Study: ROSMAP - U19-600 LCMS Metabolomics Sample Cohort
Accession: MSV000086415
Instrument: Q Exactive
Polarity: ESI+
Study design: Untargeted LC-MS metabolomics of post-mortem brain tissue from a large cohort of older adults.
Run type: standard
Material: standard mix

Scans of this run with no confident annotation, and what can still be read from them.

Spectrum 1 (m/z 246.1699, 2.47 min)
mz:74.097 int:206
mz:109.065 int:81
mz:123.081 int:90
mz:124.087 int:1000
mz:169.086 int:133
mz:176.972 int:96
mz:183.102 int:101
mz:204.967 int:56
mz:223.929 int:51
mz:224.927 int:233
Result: Composition C12H24NO4+; not identified further.

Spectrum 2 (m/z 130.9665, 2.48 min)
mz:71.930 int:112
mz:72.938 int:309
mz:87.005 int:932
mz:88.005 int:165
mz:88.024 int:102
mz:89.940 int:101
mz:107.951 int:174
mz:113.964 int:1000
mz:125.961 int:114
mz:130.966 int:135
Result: Probably not a sample metabolite as such: iron adduct ion, FeC2H5NO2+. This scan alone may not settle the call. Confidence 0.95.

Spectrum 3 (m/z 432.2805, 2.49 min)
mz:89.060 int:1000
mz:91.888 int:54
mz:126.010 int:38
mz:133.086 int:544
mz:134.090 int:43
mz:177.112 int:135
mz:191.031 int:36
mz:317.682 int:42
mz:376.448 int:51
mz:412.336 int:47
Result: [M+NH4]+ of C18H38O10, probably Nonaethylene glycol, OCCOCCOCCOCCOCCOCCOCCOCCOCCO. Confidence 0.85.
Ranked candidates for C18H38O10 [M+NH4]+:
Nonaethylene glycol, OCCOCCOCCOCCOCCOCCOCCOCCOCCO, p=0.85
other, p=0.15
